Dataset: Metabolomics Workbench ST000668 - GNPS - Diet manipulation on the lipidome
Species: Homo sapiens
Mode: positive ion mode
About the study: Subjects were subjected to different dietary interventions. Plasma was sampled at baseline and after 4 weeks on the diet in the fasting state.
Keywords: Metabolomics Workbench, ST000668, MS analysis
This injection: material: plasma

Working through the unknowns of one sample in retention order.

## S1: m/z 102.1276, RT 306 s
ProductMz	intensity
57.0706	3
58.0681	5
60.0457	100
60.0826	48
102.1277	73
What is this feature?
Best ion formula, uncertain: C6H16N+. Some main peaks are unassigned, so the spectrum may be mixed.

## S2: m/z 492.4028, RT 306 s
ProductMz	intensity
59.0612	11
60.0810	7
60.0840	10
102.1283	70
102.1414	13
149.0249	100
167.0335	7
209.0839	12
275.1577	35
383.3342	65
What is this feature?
Best ion formula, uncertain: C30H54NO4+. The call may need more than this one scan.

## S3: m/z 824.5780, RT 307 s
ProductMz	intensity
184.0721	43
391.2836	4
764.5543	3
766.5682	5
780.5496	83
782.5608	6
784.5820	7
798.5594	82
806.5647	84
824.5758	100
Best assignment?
Ion C46H83NO9P+, likely [M+H]+ of C46H82NO9P; structure open. Likely class: Glycerophospholipids. Confidence 0.90.
Fragment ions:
824.5758 C46H83NO9P+ (precursor)
806.5647 C46H81NO8P+ loss of H2O
798.5594 C44H81NO9P+ loss of C2H2
780.5496 C44H79NO8P+ loss of C2H4O
766.5682 C44H81NO7P+ loss of C2H2O2
764.5543 C44H79NO7P+ loss of C2H4O2
391.2836 C24H39O4+
184.0721 C5H15NO4P+

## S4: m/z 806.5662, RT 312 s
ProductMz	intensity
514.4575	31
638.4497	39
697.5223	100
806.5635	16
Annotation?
Best ion formula, uncertain: C46H81NO8P+.

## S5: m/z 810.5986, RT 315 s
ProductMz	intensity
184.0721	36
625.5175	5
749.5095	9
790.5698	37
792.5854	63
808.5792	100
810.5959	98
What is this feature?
Composition C46H85NO8P+; not identified further.

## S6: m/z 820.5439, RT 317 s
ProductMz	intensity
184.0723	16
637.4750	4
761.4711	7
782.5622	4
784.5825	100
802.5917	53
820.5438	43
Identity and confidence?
Best ion formula, uncertain: C46H79NO9P+. This scan alone may not settle the call. Some main peaks are unassigned, so the spectrum may be mixed.

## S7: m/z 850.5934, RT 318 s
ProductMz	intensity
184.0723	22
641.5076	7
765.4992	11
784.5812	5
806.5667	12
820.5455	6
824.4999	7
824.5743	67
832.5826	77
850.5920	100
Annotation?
Best ion formula, uncertain: C48H85NO9P+. This scan alone may not settle the call. Confidence 0.67.
Fragment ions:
850.5920 C48H85NO9P+ (precursor)
832.5826 C48H83NO8P+ loss of H2O
824.5743 C46H83NO9P+ loss of C2H2
820.5455 C46H79NO9P+ loss of C2H6
806.5667 C46H81NO8P+ loss of C2H4O
784.5812 C44H83NO8P+ loss of C4H2O
184.0723 C5H15NO4P+

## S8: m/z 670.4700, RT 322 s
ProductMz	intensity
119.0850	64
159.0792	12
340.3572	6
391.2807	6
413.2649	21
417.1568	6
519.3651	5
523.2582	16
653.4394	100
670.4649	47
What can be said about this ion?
Best ion formula, uncertain: C40H64NO7+. This scan alone may not settle the call. Confidence 0.72.
Fragment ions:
670.4649 C40H64NO7+ (precursor)
653.4394 C40H61O7+ loss of NH3
519.3651 C31H51O6+ loss of C9H13NO
413.2649 C26H37O4+
391.2807 C24H39O4+
340.3572 C22H46NO+
159.0792 C11H11O+
119.0850 C9H11+

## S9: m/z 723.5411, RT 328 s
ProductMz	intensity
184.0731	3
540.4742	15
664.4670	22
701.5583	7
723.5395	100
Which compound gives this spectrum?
Ion C39H77N2NaO6P+, likely [M+Na]+ of C39H77N2O6P; structure open. Likely class: Sphingolipids. Confidence 0.83.
Fragment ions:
723.5395 C39H77N2NaO6P+ (precursor)
664.4670 C36H68NNaO6P+ loss of C3H9N

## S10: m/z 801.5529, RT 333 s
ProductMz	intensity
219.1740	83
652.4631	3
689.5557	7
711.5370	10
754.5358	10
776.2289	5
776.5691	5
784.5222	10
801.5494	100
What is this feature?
Best ion formula, uncertain: C48H73N4O6+. Confidence 0.64.
Chance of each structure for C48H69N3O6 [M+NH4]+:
Irganox 3114, CC(C)(C)c1cc(Cn2c(=O)n(Cc3cc(C(C)(C)C)c(O)c(C(C)(C)C)c3)c(=O)n(Cc3cc(C(C)(C)C)c(O)c(C(C)(C)C)c3)c2=O)cc(C(C)(C)C)c1O: 0.30
something else: 0.70
Fragment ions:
801.5494 C48H73N4O6+ (precursor)
784.5222 C48H70N3O6+ loss of NH3
754.5358 C47H70N4O4+•
689.5557 C45H73N2O3+ loss of C3N2O3
219.1740 C15H23O+

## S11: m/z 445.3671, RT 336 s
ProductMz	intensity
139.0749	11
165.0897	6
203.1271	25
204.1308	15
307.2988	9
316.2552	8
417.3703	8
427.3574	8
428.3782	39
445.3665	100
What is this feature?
Best ion formula, uncertain: C29H49O3+. The call may need more than this one scan.

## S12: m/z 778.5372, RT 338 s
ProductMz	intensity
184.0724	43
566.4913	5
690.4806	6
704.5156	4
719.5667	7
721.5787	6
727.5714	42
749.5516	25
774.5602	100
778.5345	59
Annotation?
Composition C44H77NO8P+; not identified further. Some main peaks are unassigned, so the spectrum may be mixed.

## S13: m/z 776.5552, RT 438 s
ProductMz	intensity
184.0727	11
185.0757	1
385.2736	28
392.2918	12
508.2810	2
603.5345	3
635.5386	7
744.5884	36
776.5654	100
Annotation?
Composition C45H79NO7P+; not identified further. Likely class: Glycerophospholipids. Confidence 1.00.
Fragment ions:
776.5654 C45H79NO7P+ (precursor)
635.5386 C43H71O3+ loss of C2H8NO4P
603.5345 C39H71O4+ loss of C6H8NO3P
508.2810 C27H43NO6P+
385.2736 C25H37O3+
184.0727 C5H15NO4P+

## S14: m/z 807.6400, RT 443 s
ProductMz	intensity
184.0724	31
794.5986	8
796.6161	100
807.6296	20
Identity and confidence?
Best ion formula, uncertain: C45H89N2NaO6P+. This scan alone may not settle the call. Some main peaks are unassigned, so the spectrum may be mixed.

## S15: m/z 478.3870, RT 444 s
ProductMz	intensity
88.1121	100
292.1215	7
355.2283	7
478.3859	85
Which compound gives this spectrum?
Best ion formula, uncertain: C29H52NO4+. Likely class: Steroids and steroid derivatives. Confidence 0.59.
Fragment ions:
478.3859 C29H52NO4+ (precursor)
88.1121 C5H14N+

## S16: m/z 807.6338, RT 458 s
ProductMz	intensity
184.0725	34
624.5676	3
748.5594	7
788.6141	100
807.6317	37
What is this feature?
Tentatively the lipid SM 42:5;O2 (C47H87N2O6P, [M+H]+). Confidence 0.61.
Fragment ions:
807.6317 C47H88N2O6P+ (precursor)
788.6141 C47H85N2O5P+•
748.5594 C44H79NO6P+ loss of C3H9N
184.0725 C5H15NO4P+

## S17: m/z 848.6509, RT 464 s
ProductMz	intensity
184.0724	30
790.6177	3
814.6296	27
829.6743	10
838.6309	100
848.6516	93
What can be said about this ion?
Best ion formula, uncertain: C50H91NO7P+. This scan alone may not settle the call.

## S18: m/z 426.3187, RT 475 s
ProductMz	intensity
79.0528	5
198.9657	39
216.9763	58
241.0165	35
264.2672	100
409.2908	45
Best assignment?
Mass differences fit NH3 to 409.2908, C6H10O5 to 264.2672. No confident formula. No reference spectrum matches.

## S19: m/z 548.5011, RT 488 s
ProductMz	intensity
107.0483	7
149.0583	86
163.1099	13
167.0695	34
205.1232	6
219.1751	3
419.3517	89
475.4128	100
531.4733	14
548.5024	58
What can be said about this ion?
Likely Irganox 1076, CCCCCCCCCCCCCCCCCCOC(=O)CCc1cc(C(C)(C)C)c(O)c(C(C)(C)C)c1 or a close isomer (C35H62O3, [M+NH4]+). Confidence 0.77.
Chance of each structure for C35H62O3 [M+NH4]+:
Irganox 1076, CCCCCCCCCCCCCCCCCCOC(=O)CCc1cc(C(C)(C)C)c(O)c(C(C)(C)C)c1: 0.77
octadecyl 3-(2,3-ditert-butyl-4-hydroxyphenyl)propanoate, CCCCCCCCCCCCCCCCCCOC(=O)CCc1ccc(O)c(C(C)(C)C)c1C(C)(C)C: 0.03
something else: 0.20
Fragment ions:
548.5024 C35H66NO3+ (precursor)
531.4733 C35H63O3+ loss of NH3
475.4128 C31H55O3+ loss of C4H11N
419.3517 C27H47O3+ loss of C8H19N
167.0695 C9H11O3+
149.0583 C9H9O2+
107.0483 C7H7O+

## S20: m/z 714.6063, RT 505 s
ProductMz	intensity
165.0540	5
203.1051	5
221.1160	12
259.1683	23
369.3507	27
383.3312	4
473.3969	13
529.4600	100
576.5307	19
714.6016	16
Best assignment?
Formula candidates: C45H80NO5+ 0.22. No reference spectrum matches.

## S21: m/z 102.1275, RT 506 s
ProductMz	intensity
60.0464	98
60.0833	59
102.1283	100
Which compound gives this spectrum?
Best ion formula, uncertain: C6H16N+. Some main peaks are unassigned, so the spectrum may be mixed.

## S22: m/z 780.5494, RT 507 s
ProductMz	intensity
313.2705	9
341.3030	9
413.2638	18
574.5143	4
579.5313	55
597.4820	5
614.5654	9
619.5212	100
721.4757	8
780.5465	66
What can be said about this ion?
Best ion formula, uncertain: C42H80NNaO8P+. Likely class: Glycerophospholipids. Confidence 0.57.
Fragment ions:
780.5465 C42H80NNaO8P+ (precursor)
721.4757 C39H71NaO8P+ loss of C3H9N
619.5212 C39H72O3P+ loss of C3H8NNaO5
614.5654 C37H77NO3P+ loss of C5H3NaO5
341.3030 C21H41O3+

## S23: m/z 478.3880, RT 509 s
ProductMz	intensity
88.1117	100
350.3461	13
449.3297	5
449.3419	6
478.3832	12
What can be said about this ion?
Best ion formula, uncertain: C29H52NO4+. This scan alone may not settle the call. Confidence 0.70.
Fragment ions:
478.3832 C29H52NO4+ (precursor)
88.1117 C5H14N+

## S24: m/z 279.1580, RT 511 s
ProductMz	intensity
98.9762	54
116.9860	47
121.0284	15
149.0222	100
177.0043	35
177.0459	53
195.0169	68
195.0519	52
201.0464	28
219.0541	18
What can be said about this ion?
Ion C16H23O4+, likely [M+H]+ of C16H22O4; structure open. Some main peaks are unassigned, so the spectrum may be mixed.

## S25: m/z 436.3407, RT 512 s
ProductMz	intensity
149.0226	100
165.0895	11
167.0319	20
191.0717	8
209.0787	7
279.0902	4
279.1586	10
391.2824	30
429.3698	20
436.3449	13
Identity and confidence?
Ion C26H46NO4+, likely [M+NH4]+ of C26H42O4; structure open. Likely class: Benzene and substituted derivatives. This scan alone may not settle the call. Confidence 0.87.
Fragment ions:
436.3449 C26H46NO4+ (precursor)
391.2824 C24H39O4+ loss of C2H7N
279.1586 C16H23O4+ loss of C10H23N
165.0895 C10H13O2+
149.0226 C8H5O3+

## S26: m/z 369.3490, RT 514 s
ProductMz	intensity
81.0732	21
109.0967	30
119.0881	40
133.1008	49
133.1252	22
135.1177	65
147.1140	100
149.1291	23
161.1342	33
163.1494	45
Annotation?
Fragments with one fitting formula: 133.1008 C10H13+. No confident formula. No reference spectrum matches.

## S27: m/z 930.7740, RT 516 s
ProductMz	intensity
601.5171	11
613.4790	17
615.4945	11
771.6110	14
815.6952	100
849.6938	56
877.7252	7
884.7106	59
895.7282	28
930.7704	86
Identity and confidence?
Composition C57H104NO8+; not identified further. Likely class: Glycerolipids. This scan alone may not settle the call. Confidence 0.92.
Fragment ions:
930.7704 C57H104NO8+ (precursor)
884.7106 C55H96O8+•
877.7252 C57H97O6+ loss of 2 H2O + NH3
849.6938 C55H93O6+ loss of C2H11NO2
815.6952 C51H93NO6+•
771.6110 C48H83O7+ loss of C9H21NO
615.4945 C39H67O5+
613.4790 C39H65O5+
601.5171 C39H69O4+

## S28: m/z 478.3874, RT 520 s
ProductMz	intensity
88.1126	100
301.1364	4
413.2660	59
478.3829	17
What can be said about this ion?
Best ion formula, uncertain: C29H52NO4+. This scan alone may not settle the call. Confidence 0.79.
Fragment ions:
478.3829 C29H52NO4+ (precursor)
88.1126 C5H14N+

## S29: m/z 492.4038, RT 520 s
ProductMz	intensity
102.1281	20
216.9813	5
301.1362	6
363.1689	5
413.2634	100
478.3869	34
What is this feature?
Best ion formula, uncertain: C30H54NO4+. Possibly formed in the source. Some main peaks are unassigned, so the spectrum may be mixed.

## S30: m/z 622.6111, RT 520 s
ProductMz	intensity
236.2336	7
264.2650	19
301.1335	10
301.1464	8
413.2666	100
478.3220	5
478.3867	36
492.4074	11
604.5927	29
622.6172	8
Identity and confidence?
Best ion formula, uncertain: C40H80NO3+. Some main peaks are unassigned, so the spectrum may be mixed.
